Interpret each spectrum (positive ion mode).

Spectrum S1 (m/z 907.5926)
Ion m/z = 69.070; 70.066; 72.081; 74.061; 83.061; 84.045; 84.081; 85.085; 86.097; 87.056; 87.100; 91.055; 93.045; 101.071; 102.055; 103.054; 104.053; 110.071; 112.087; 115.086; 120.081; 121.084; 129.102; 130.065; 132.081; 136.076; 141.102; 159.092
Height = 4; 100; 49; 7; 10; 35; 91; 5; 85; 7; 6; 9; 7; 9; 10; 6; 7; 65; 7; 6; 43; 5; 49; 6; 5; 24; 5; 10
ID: Small ions: 159.092 C10H11N2+, 136.076 C8H10NO+, 132.081 C9H10N+, 120.081 C8H10N+, 115.086 C5H11N2O+, 112.087 C5H10N3+, 110.071 C5H8N3+, 103.054 C8H7+, 102.055 C4H8NO2+, 101.071 C4H9N2O+, 93.045 C5H5N2+, 91.055 C7H7+, 87.056 C3H7N2O+, 86.097 C5H12N+, 84.081 C5H10N+, 84.045 C4H6NO+, 83.061 C4H7N2+, 74.061 C3H8NO+, 72.081 C4H10N+, 70.066 C4H8N+. Formula: undetermined. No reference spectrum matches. It comes off at 358 s.

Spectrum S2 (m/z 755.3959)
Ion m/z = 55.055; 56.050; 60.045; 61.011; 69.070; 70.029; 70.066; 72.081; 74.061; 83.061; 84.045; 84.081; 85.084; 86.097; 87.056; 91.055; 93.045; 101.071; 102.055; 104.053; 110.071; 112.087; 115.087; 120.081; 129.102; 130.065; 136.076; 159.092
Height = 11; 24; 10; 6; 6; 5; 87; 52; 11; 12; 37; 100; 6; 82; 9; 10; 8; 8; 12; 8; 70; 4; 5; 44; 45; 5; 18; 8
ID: Small ions: 159.092 C10H11N2+, 120.081 C8H10N+, 115.087 C5H11N2O+, 110.071 C5H8N3+, 102.055 C4H8NO2+, 101.071 C4H9N2O+, 93.045 C5H5N2+, 91.055 C7H7+, 87.056 C3H7N2O+, 86.097 C5H12N+, 84.081 C5H10N+, 84.045 C4H6NO+, 83.061 C4H7N2+, 74.061 C3H8NO+, 72.081 C4H10N+, 70.066 C4H8N+, 69.070 C5H9+, 60.045 C2H6NO+, 56.050 C3H6N+, 55.055 C4H7+. Formula: undetermined. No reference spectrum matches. It comes off at 359 s.

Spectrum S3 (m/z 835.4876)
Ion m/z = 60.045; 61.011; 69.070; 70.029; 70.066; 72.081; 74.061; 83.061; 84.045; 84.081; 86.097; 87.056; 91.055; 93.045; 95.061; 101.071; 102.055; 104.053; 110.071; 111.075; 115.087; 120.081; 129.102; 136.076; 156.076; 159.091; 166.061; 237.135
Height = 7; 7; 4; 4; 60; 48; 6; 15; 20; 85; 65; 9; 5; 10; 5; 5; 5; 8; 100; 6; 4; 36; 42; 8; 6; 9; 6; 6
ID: Small ions: 159.091 C10H11N2+, 156.076 C6H10N3O2+, 120.081 C8H10N+, 110.071 C5H8N3+, 102.055 C4H8NO2+, 101.071 C4H9N2O+, 95.061 C5H7N2+, 93.045 C5H5N2+, 87.056 C3H7N2O+, 86.097 C5H12N+, 84.081 C5H10N+, 84.045 C4H6NO+, 83.061 C4H7N2+, 74.061 C3H8NO+, 72.081 C4H10N+, 70.066 C4H8N+, 60.045 C2H6NO+. Formula: undetermined. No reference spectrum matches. It comes off at 362 s.

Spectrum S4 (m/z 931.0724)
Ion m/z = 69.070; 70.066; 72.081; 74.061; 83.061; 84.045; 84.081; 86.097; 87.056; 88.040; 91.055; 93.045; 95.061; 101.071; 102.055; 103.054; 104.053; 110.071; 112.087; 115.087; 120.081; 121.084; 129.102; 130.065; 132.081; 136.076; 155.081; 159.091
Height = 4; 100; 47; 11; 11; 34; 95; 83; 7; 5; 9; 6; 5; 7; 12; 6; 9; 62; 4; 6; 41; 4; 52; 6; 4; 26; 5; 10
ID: Small ions: 130.065 C9H8N+, 120.081 C8H10N+, 115.087 C5H11N2O+, 110.071 C5H8N3+, 103.054 C8H7+, 102.055 C4H8NO2+, 101.071 C4H9N2O+, 93.045 C5H5N2+, 91.055 C7H7+, 87.056 C3H7N2O+, 86.097 C5H12N+, 84.081 C5H10N+, 84.045 C4H6NO+, 83.061 C4H7N2+, 74.061 C3H8NO+, 72.081 C4H10N+, 70.066 C4H8N+. Formula: undetermined. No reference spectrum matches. It comes off at 359 s.

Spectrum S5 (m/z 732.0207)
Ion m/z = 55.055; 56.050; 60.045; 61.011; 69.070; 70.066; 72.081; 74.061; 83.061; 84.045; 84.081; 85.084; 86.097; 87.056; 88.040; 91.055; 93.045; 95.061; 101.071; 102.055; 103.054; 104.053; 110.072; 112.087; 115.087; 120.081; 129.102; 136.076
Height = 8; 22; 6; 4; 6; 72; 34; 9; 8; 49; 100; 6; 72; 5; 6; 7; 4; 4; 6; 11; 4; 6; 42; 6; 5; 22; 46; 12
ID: Small ions: 136.076 C8H10NO+, 120.081 C8H10N+, 112.087 C5H10N3+, 110.072 C5H8N3+, 102.055 C4H8NO2+, 101.071 C4H9N2O+, 91.055 C7H7+, 88.040 C3H6NO2+, 87.056 C3H7N2O+, 86.097 C5H12N+, 84.081 C5H10N+, 84.045 C4H6NO+, 83.061 C4H7N2+, 74.061 C3H8NO+, 72.081 C4H10N+, 70.066 C4H8N+, 69.070 C5H9+, 60.045 C2H6NO+, 56.050 C3H6N+, 55.055 C4H7+. Formula: undetermined. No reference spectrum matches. It comes off at 364 s.

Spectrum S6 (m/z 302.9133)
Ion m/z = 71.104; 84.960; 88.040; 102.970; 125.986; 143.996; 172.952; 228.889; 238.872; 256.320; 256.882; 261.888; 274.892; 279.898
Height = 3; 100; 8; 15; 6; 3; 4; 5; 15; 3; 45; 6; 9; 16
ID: Reads as inorganic or metal-containing ion. (p = 0.80). It comes off at 357 s.

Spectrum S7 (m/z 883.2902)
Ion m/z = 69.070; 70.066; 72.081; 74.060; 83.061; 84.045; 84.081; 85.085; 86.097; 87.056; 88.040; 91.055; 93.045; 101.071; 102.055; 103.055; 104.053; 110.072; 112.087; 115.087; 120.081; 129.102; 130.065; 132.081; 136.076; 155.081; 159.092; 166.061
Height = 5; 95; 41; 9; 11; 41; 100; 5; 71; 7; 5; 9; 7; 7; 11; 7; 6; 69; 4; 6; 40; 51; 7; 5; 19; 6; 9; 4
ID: Small ions: 159.092 C10H11N2+, 136.076 C8H10NO+, 130.065 C9H8N+, 129.102 C6H13N2O+, 120.081 C8H10N+, 115.087 C5H11N2O+, 110.072 C5H8N3+, 103.055 C8H7+, 102.055 C4H8NO2+, 101.071 C4H9N2O+, 93.045 C5H5N2+, 91.055 C7H7+, 87.056 C3H7N2O+, 86.097 C5H12N+, 84.081 C5H10N+, 84.045 C4H6NO+, 83.061 C4H7N2+, 74.060 C3H8NO+, 72.081 C4H10N+, 70.066 C4H8N+. Formula: undetermined. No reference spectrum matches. It comes off at 363 s.

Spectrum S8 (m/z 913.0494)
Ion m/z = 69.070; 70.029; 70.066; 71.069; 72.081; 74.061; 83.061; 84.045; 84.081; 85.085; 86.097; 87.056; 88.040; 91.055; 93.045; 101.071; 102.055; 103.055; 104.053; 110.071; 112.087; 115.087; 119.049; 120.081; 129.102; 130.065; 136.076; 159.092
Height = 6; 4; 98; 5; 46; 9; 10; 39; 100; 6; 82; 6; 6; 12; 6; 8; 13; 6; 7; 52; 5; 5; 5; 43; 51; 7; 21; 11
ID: Small ions: 159.092 C10H11N2+, 136.076 C8H10NO+, 130.065 C9H8N+, 120.081 C8H10N+, 115.087 C5H11N2O+, 110.071 C5H8N3+, 103.055 C8H7+, 102.055 C4H8NO2+, 101.071 C4H9N2O+, 93.045 C5H5N2+, 91.055 C7H7+, 88.040 C3H6NO2+, 87.056 C3H7N2O+, 86.097 C5H12N+, 84.081 C5H10N+, 84.045 C4H6NO+, 83.061 C4H7N2+, 74.061 C3H8NO+, 72.081 C4H10N+, 70.066 C4H8N+, 69.070 C5H9+. Formula: undetermined. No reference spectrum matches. It comes off at 359 s.

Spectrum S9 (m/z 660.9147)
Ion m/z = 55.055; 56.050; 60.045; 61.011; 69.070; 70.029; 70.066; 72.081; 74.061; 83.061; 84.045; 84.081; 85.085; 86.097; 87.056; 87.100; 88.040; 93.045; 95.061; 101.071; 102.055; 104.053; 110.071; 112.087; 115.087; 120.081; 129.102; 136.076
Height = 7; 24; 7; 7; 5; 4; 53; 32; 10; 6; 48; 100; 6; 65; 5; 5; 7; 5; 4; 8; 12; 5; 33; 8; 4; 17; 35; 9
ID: Small ions: 136.076 C8H10NO+, 129.102 C6H13N2O+, 120.081 C8H10N+, 112.087 C5H10N3+, 110.071 C5H8N3+, 102.055 C4H8NO2+, 101.071 C4H9N2O+, 93.045 C5H5N2+, 88.040 C3H6NO2+, 86.097 C5H12N+, 84.081 C5H10N+, 84.045 C4H6NO+, 83.061 C4H7N2+, 74.061 C3H8NO+, 72.081 C4H10N+, 70.066 C4H8N+, 60.045 C2H6NO+, 56.050 C3H6N+, 55.055 C4H7+. Formula: undetermined. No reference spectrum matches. It comes off at 365 s.

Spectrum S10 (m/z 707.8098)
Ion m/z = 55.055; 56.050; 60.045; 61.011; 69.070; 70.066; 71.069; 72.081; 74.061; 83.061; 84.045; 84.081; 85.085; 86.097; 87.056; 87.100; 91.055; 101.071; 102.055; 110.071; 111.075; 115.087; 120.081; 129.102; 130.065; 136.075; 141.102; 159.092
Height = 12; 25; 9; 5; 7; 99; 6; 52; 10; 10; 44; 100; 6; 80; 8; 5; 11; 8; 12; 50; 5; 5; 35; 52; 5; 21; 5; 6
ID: Small ions: 159.092 C10H11N2+, 129.102 C6H13N2O+, 120.081 C8H10N+, 115.087 C5H11N2O+, 110.071 C5H8N3+, 102.055 C4H8NO2+, 101.071 C4H9N2O+, 91.055 C7H7+, 87.056 C3H7N2O+, 86.097 C5H12N+, 84.081 C5H10N+, 84.045 C4H6NO+, 83.061 C4H7N2+, 74.061 C3H8NO+, 72.081 C4H10N+, 70.066 C4H8N+, 69.070 C5H9+, 60.045 C2H6NO+, 56.050 C3H6N+, 55.055 C4H7+. Formula: undetermined. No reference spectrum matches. It comes off at 360 s.

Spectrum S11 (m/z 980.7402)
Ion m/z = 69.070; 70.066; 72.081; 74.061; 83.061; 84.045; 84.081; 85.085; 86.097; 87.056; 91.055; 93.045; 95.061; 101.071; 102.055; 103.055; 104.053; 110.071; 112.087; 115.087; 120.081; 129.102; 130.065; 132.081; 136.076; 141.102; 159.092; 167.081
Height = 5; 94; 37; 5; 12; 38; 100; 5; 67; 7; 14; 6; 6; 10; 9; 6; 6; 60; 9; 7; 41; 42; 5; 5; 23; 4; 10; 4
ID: Small ions: 159.092 C10H11N2+, 136.076 C8H10NO+, 130.065 C9H8N+, 120.081 C8H10N+, 115.087 C5H11N2O+, 112.087 C5H10N3+, 110.071 C5H8N3+, 103.055 C8H7+, 102.055 C4H8NO2+, 101.071 C4H9N2O+, 95.061 C5H7N2+, 93.045 C5H5N2+, 91.055 C7H7+, 87.056 C3H7N2O+, 86.097 C5H12N+, 84.081 C5H10N+, 84.045 C4H6NO+, 83.061 C4H7N2+, 74.061 C3H8NO+, 72.081 C4H10N+, 70.066 C4H8N+. Formula: undetermined. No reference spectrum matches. It comes off at 360 s.

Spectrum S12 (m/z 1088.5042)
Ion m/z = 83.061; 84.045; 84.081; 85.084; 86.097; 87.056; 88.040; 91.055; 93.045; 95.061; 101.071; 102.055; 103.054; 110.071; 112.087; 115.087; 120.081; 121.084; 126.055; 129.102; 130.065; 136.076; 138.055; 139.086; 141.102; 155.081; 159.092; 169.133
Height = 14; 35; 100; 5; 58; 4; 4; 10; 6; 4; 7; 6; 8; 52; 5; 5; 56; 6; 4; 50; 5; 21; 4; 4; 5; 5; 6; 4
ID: Small ions: 159.092 C10H11N2+, 136.076 C8H10NO+, 120.081 C8H10N+, 115.087 C5H11N2O+, 110.071 C5H8N3+, 103.054 C8H7+, 102.055 C4H8NO2+, 101.071 C4H9N2O+, 93.045 C5H5N2+, 91.055 C7H7+, 86.097 C5H12N+, 84.081 C5H10N+, 84.045 C4H6NO+, 83.061 C4H7N2+. Formula: undetermined. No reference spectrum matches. It comes off at 360 s.

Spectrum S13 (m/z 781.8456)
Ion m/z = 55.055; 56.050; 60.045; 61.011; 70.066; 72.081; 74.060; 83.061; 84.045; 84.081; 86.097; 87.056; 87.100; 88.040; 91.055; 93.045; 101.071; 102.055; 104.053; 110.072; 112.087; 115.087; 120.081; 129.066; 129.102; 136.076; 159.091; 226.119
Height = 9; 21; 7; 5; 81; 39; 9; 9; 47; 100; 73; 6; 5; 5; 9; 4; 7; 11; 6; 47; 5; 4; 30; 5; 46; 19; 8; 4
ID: Small ions: 159.091 C10H11N2+, 120.081 C8H10N+, 110.072 C5H8N3+, 102.055 C4H8NO2+, 101.071 C4H9N2O+, 91.055 C7H7+, 87.056 C3H7N2O+, 86.097 C5H12N+, 84.081 C5H10N+, 84.045 C4H6NO+, 83.061 C4H7N2+, 74.060 C3H8NO+, 72.081 C4H10N+, 70.066 C4H8N+, 60.045 C2H6NO+, 56.050 C3H6N+, 55.055 C4H7+. Formula: undetermined. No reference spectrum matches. It comes off at 363 s.

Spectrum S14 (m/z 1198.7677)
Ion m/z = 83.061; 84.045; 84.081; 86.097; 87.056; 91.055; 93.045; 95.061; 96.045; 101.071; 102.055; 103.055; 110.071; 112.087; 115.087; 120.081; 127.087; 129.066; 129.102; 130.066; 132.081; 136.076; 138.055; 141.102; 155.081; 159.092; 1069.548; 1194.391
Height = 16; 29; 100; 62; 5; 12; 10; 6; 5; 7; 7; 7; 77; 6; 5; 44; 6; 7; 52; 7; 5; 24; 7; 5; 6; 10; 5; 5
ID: Small ions: 159.092 C10H11N2+, 132.081 C9H10N+, 130.066 C9H8N+, 129.066 C5H9N2O2+, 120.081 C8H10N+, 115.087 C5H11N2O+, 112.087 C5H10N3+, 110.071 C5H8N3+, 103.055 C8H7+, 102.055 C4H8NO2+, 101.071 C4H9N2O+, 95.061 C5H7N2+, 93.045 C5H5N2+, 91.055 C7H7+, 86.097 C5H12N+, 84.081 C5H10N+, 84.045 C4H6NO+, 83.061 C4H7N2+. Formula: undetermined. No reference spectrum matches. It comes off at 355 s.

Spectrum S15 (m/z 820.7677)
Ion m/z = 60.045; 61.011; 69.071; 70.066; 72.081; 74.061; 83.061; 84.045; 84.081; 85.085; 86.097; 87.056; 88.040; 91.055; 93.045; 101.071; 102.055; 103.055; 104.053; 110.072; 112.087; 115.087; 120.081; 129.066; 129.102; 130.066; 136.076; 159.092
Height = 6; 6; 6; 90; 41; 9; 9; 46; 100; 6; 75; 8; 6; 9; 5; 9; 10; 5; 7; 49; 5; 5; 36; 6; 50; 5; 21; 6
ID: Small ions: 159.092 C10H11N2+, 130.066 C9H8N+, 129.066 C5H9N2O2+, 120.081 C8H10N+, 110.072 C5H8N3+, 102.055 C4H8NO2+, 101.071 C4H9N2O+, 93.045 C5H5N2+, 91.055 C7H7+, 88.040 C3H6NO2+, 87.056 C3H7N2O+, 86.097 C5H12N+, 84.081 C5H10N+, 84.045 C4H6NO+, 83.061 C4H7N2+, 74.061 C3H8NO+, 72.081 C4H10N+, 70.066 C4H8N+, 69.071 C5H9+, 60.045 C2H6NO+. Formula: undetermined. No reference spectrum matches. It comes off at 363 s.

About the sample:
Instrument: Q Exactive Plus
Sample: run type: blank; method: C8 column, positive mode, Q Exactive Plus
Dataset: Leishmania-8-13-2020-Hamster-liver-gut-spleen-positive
